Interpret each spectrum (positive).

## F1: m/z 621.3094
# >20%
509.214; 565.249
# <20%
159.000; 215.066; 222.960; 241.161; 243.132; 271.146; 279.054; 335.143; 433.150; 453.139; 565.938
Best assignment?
C33H51O7P2+; most likely C33H50O7P2 as [M+H]+. No structure assigned. This scan alone may not settle the call. Estimated probability 0.89. Eluted at 2271 s.
Peak assignments: 271.146: C14H24O3P+ | 279.054: C10H17O5P2+ | 335.143: C25H19O+ | 565.249: C29H43O7P2+ (C4H8 lost)
Possible structures for C33H50O7P2 [M+H]+ (probability): CC(C)(C)c1ccc(OP2OCC3(CO2)COP(=O)(Oc2ccc(C(C)(C)C)cc2C(C)(C)C)OC3)c(C(C)(C)C)c1: 29% | CC(C)(C)c1ccc(OP2(=O)OCC3(CO2)COP(=O)(c2ccc(C(C)(C)C)cc2C(C)(C)C)OC3)c(C(C)(C)C)c1 (in silico): 3% | something else: 68%

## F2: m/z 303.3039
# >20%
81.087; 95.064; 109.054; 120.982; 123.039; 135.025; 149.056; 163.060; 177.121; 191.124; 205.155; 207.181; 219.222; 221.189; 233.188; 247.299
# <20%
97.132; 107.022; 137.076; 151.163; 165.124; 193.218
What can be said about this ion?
Ion formula C22H39+; adduct and structure open. This scan alone may not settle the call. Eluted at 2279 s.

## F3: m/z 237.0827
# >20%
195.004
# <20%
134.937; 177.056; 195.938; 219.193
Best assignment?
Reads as calcium adduct ion (CaC8H21O3S+). This scan alone may not settle the call. Estimated probability 0.91. Eluted at 2285 s.

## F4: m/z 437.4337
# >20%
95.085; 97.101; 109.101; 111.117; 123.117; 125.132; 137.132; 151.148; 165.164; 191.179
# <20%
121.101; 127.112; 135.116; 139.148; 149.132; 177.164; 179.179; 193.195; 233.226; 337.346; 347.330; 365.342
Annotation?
C29H57O2+; most likely C29H56O2 as [M+H]+. No structure assigned. Estimated probability 0.86. Eluted at 2287 s.
Peak assignments: 95.085: C7H11+ | 97.101: C7H13+ | 109.101: C8H13+ | 111.117: C8H15+ | 121.101: C9H13+ | 123.117: C9H15+ | 125.132: C9H17+ | 127.112: C8H15O+ | 135.116: C10H15+ | 137.132: C10H17+ | 139.148: C10H19+ | 149.132: C11H17+ | 151.148: C11H19+ | 165.164: C12H21+ | 177.164: C13H21+ | 179.179: C13H23+ | 191.179: C14H23+ | 193.195: C14H25+ | 233.226: C17H29+ | 337.346: C23H45O+ | 365.342: C24H45O2+ (C5H12 lost)

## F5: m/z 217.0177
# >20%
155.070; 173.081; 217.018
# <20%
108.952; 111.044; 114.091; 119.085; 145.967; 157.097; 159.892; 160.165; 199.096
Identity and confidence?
Not annotated. Eluted at 2299 s.

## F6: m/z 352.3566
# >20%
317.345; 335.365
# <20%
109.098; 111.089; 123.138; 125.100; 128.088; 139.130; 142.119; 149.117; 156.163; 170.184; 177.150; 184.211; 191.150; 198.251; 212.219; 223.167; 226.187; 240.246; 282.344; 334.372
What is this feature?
Ion formula C23H46NO+; adduct and structure open. This scan alone may not settle the call. Some main peaks are unassigned, so the spectrum may be mixed. Eluted at 2309 s.

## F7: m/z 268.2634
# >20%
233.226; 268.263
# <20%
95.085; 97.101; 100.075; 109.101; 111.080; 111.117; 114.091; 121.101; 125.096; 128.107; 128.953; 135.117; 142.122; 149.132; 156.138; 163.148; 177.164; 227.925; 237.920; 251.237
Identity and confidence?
Tentatively the lipid FA 17:1 amide (C17H33NO, [M+H]+). Estimated probability 0.74. Eluted at 2312 s.
Peak assignments: 95.085: C7H11+ | 97.101: C7H13+ | 100.075: C5H10NO+ | 109.101: C8H13+ | 111.080: C7H11O+ | 111.117: C8H15+ | 114.091: C6H12NO+ | 121.101: C9H13+ | 125.096: C8H13O+ | 128.107: C7H14NO+ | 135.117: C10H15+ | 142.122: C8H16NO+ | 156.138: C9H18NO+ | 233.226: C17H29+ (H2O + NH3 lost) | 251.237: C17H31O+ (NH3 lost) | 268.263: C17H34NO+ (precursor)

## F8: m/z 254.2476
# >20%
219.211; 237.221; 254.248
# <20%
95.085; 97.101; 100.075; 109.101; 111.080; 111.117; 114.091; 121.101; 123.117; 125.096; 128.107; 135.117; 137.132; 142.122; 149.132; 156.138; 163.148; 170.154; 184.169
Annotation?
Tentatively the lipid FA 16:1 amide (C16H31NO, [M+H]+). Estimated probability 0.54. Eluted at 2324 s.
Peak assignments: 95.085: C7H11+ | 97.101: C7H13+ | 100.075: C5H10NO+ | 109.101: C8H13+ | 111.080: C7H11O+ | 111.117: C8H15+ | 114.091: C6H12NO+ | 121.101: C9H13+ | 123.117: C9H15+ | 125.096: C8H13O+ | 128.107: C7H14NO+ | 135.117: C10H15+ | 137.132: C10H17+ | 142.122: C8H16NO+ | 156.138: C9H18NO+ (C7H14 lost) | 170.154: C10H20NO+ (C6H12 lost) | 184.169: C11H22NO+ (C5H10 lost) | 219.211: C16H27+ (H2O + NH3 lost) | 237.221: C16H29O+ (NH3 lost) | 254.248: C16H32NO+ (precursor)

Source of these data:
Sample origin: Homo sapiens
Instrument: LTQ Orbitrap Velos
This injection: treatment: MERS-CoV delta4b mutant infection; material: Calu-3 2B4 cells; time: 7 hours; method: lipidomics, positive mode
Dataset: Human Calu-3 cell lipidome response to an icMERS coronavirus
